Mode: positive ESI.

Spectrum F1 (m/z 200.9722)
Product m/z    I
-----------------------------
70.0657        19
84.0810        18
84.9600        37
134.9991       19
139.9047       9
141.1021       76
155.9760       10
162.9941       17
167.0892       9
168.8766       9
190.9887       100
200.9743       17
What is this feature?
Ion formula probably C7H2N2NaO2S+. This ion alone may not settle the call. Some main peaks are unassigned, so the spectrum may be mixed. Elutes at 13 s.

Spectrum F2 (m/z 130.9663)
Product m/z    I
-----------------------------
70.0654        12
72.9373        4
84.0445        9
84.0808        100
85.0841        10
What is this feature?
Probably not a sample metabolite as such: iron adduct ion, FeC2H5NO2+. This scan alone may not settle the call. Elutes at 14 s.

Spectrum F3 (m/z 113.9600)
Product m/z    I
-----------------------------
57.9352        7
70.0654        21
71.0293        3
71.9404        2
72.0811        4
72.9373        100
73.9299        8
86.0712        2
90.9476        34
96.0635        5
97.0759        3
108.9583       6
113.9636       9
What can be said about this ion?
Reads as inorganic or metal-containing ion. Elutes at 14 s.

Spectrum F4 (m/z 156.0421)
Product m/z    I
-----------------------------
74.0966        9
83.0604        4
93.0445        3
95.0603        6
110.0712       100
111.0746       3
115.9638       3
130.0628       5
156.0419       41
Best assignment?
Reads as inorganic or metal-containing ion. This scan alone may not settle the call. Elutes at 14 s.

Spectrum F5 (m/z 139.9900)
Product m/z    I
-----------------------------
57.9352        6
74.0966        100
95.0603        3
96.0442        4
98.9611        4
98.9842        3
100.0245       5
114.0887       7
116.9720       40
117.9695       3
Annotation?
Reads as inorganic or metal-containing ion. Elutes at 14 s.

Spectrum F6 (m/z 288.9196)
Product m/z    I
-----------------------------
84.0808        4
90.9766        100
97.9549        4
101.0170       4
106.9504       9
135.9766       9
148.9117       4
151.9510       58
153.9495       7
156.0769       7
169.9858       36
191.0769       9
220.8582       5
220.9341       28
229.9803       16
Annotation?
Reads as inorganic or metal-containing ion. Elutes at 14 s.

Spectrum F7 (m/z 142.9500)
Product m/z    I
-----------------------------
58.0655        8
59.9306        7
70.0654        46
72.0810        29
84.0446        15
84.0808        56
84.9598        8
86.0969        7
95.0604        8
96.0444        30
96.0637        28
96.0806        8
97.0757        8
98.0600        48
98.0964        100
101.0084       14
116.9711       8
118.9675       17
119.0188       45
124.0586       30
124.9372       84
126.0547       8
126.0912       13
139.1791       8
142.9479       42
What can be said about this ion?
No annotation. Elutes at 15 s.

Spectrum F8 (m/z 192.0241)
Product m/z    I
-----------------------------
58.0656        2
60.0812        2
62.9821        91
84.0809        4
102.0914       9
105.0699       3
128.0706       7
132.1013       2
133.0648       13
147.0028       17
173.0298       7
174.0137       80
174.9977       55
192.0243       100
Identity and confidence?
Precursor loses NH3 to 174.9977, H2O to 174.0137, CH3NO to 147.0028, C5H7NO3 to 62.9821. Elutes at 16 s.

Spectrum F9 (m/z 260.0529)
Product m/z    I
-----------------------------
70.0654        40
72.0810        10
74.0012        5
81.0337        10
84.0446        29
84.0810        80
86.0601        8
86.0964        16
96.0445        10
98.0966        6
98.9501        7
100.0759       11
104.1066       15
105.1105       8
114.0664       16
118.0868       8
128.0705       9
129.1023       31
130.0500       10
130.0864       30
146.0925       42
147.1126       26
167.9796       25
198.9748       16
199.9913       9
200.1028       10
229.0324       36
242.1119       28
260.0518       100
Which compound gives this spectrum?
Ion formula probably C11H11NNaO5+. This ion alone may not settle the call. Elutes at 17 s.

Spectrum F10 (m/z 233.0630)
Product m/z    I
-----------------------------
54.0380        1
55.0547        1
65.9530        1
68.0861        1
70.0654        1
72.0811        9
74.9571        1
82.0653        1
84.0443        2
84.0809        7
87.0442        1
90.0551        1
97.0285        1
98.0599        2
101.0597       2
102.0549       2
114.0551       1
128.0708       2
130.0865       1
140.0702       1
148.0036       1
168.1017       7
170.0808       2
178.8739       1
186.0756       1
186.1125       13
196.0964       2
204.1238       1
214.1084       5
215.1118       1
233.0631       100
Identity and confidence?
By mass alone: 140.0702 C7H10NO2+, 128.0708 C6H10NO2+, 114.0551 C5H8NO2+, 102.0549 C4H8NO2+, 101.0597 C5H9O2+, 98.0599 C5H8NO+, 97.0285 C5H5O2+, 90.0551 C3H8NO2+, 87.0442 C4H7O2+, 84.0443 C4H6NO+, 82.0653 C5H8N+, 70.0654 C4H8N+, 55.0547 C4H7+. Elutes at 18 s.

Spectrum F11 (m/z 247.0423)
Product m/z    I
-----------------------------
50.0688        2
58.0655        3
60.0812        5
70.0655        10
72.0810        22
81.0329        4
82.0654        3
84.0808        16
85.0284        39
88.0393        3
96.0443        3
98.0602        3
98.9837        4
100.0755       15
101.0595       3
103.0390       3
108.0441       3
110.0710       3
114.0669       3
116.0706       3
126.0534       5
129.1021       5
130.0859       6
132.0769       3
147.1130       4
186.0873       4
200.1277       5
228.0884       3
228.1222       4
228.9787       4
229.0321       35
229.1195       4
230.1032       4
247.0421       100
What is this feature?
Ion formula probably C8H8N4NaO4+. This ion alone may not settle the call. Elutes at 18 s.

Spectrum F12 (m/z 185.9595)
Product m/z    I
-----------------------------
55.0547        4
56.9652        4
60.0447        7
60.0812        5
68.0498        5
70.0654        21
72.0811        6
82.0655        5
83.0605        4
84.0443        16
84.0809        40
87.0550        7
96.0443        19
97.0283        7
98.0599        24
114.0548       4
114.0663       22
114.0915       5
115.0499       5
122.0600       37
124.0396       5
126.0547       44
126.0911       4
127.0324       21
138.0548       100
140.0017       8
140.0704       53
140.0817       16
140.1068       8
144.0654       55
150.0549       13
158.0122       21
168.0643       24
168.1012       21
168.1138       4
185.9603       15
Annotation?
Unknown. Elutes at 19 s.

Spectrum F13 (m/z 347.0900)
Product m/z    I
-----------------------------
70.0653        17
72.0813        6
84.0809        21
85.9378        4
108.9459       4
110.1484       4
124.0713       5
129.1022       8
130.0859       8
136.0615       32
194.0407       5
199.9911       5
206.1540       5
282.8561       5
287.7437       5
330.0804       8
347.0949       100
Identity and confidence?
By mass alone: 136.0615 C5H6N5+, 130.0859 C6H12NO2+, 129.1022 C6H13N2O+, 84.0809 C5H10N+, 72.0813 C4H10N+, 70.0653 C4H8N+. Elutes at 19 s.

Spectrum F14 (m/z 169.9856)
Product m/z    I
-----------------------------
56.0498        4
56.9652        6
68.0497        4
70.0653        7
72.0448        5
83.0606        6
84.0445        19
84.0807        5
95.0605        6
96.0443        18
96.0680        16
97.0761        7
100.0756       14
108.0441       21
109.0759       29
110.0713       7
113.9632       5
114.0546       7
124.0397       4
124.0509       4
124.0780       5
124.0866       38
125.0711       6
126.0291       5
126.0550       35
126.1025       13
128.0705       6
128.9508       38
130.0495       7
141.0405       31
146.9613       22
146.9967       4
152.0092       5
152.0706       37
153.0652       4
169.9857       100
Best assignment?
No annotation. Elutes at 19 s.

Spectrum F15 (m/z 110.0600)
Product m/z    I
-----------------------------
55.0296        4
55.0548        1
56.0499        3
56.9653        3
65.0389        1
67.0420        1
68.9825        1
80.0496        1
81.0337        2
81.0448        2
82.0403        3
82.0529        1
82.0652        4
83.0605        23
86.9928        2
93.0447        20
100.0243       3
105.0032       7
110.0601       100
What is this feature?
Ion formula probably C6H8NO+. Elutes at 19 s.

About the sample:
Source: Rattus norvegicus
MS platform: Q Exactive
Run details: method: C18 reverse phase, positive mode, Q Exactive; material: cecum; setting: site MI; extract: 50% MeOH
Dataset: CMI - SEED - Cecum Metabolomics
Tags: rat, cecum, SEED, CMI
